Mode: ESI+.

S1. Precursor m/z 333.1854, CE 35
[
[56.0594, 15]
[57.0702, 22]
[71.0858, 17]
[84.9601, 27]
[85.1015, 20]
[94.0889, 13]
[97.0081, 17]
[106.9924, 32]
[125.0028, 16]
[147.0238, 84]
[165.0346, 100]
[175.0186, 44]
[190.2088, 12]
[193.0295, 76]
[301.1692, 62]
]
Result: Ranked ion formulas (unconfirmed): C23H25O2+ (score 0.81, explains 56%). Under C23H25O2+: fragments: 85.1015 C6H13+, 71.0858 C5H11+, 57.0702 C4H9+. Eluted at 774 s.

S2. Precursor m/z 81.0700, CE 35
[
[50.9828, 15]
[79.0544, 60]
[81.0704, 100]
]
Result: Composition C6H9+; not identified further. A better scan would help confirm this. Eluted at 782 s.

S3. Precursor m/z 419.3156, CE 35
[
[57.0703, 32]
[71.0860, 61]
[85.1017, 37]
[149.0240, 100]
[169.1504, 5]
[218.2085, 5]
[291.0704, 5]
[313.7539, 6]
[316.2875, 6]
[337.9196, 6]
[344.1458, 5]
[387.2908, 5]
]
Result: By mass alone: 85.1017 C6H13+, 71.0860 C5H11+, 57.0703 C4H9+. Ranked ion formulas (unconfirmed): C26H43O4+ (score 0.88, explains 66%). If right, neutral C26H42O4, [M+H]+. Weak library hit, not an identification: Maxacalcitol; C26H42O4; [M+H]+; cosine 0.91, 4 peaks. Eluted at 782 s.

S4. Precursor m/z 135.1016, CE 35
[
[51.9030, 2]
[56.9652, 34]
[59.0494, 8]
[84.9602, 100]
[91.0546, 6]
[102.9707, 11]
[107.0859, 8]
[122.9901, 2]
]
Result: Best ion formula, uncertain: C6H15O3+. Some main peaks are unassigned, so the spectrum may be mixed. The spectrum may be mixed. Eluted at 782 s.

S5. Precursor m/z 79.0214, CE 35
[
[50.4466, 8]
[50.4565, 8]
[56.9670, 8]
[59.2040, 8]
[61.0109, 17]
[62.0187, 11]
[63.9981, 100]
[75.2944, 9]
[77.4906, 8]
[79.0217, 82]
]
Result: Precursor loses H2O to 61.0109. Dimethyl sulfoxide, C[S+](C)[O-]; C2H6OS, [M+H]+. No standard was run. Eluted at 775 s.
Possible structures for C2H6OS [M+H]+ (probability): Dimethyl sulfoxide, C[S+](C)[O-] (0.90) | something else (0.10)

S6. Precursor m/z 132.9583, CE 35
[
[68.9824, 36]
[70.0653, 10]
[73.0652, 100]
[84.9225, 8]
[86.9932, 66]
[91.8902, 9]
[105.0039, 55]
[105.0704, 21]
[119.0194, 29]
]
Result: Unassigned. The spectrum may be mixed. Eluted at 782 s.

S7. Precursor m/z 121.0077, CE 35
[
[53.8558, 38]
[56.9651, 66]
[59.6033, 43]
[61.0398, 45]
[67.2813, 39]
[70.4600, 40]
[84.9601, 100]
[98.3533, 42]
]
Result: Probably not a sample metabolite as such: calcium adduct ion, CaC4H5N2+. A better scan would help confirm this. The spectrum may be mixed. Eluted at 779 s.

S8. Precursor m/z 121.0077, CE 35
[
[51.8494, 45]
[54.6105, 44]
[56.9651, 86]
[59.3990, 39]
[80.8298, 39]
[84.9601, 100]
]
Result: Reads as inorganic or metal-containing ion. A better scan would help confirm this. The spectrum may be mixed. Eluted at 774 s.

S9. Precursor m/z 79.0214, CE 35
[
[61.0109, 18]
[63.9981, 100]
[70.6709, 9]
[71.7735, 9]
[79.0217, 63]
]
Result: Precursor loses H2O to 61.0109. Dimethyl sulfoxide, C[S+](C)[O-]; C2H6OS, [M+H]+. No standard was run. Eluted at 781 s.
Possible structures for C2H6OS [M+H]+ (probability): Dimethyl sulfoxide, C[S+](C)[O-] (0.90) | something else (0.10)

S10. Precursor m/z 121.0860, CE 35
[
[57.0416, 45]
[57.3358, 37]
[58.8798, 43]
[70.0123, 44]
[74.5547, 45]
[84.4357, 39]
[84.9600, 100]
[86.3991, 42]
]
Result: Best ion formula, uncertain: C5H13O3+. Some main peaks are unassigned, so the spectrum may be mixed. The spectrum may be mixed. Eluted at 778 s.

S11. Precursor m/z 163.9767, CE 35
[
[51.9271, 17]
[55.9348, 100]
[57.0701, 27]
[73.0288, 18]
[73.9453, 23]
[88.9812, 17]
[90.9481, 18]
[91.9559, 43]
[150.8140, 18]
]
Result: Reads as inorganic or metal-containing ion. Eluted at 777 s.

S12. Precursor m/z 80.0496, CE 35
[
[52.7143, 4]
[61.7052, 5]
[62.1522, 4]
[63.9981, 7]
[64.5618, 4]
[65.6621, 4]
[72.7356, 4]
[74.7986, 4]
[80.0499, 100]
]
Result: Composition C5H6N+; not identified further. A better scan would help confirm this. Eluted at 781 s.

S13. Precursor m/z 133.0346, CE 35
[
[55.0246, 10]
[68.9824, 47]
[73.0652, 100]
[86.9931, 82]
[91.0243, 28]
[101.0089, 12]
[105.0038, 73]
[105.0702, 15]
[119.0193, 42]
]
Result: Probably not a sample metabolite as such: magnesium adduct ion, MgC3H9O4+. The spectrum may be mixed. Eluted at 775 s.

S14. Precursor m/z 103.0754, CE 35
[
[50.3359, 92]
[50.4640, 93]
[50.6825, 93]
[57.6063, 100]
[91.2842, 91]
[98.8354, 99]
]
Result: Best ion formula, uncertain: C5H11O2+. A better scan would help confirm this. Some main peaks are unassigned, so the spectrum may be mixed. Eluted at 776 s.

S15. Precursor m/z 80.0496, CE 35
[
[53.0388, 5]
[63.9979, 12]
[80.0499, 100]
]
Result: Precursor loses HCN to 53.0388. Best ion formula, uncertain: C5H6N+. Eluted at 776 s.

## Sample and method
Organism or sample type: Vibrio cholerae
MS platform: Thermo Fusion Orbitrap
Study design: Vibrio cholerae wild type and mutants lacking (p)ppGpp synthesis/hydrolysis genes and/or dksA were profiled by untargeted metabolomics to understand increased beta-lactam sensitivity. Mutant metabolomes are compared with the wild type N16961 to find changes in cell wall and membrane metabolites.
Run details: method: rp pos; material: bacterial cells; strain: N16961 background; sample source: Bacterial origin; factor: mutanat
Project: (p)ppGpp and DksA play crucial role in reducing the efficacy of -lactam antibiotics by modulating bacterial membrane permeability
